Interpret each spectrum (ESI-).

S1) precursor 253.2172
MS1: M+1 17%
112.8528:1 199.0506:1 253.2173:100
Best ion formula, uncertain: C16H29O2-. A better scan would help confirm this. Elutes at 4.8 min. Energy setting: 40.

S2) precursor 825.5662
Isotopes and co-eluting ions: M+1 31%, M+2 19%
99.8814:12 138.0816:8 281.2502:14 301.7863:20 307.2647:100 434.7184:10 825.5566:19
C46H82O10P-; most likely C46H83O10P as [M-H]-. No structure assigned. Likely class: Glycerophospholipids. A better scan would help confirm this. Confidence 0.91. Elutes at 4.8 min. Energy setting: 40.
Assigned peaks: m/z 825.5566 C46H82O10P- (precursor); m/z 307.2647 C20H35O2-

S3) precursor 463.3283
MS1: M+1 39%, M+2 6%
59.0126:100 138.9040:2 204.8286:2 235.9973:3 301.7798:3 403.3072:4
Best ion formula, uncertain: C24H47O8-. A better scan would help confirm this. Elutes at 4.8 min. Energy setting: 40.

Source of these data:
Species: Homo sapiens
Acquired on: Thermo Q Exactive HF hybrid Orbitrap
Sample metadata: material: A549 cells; strain: A549; time: 4 days; treatment: mock infection (DMEM only)
Project: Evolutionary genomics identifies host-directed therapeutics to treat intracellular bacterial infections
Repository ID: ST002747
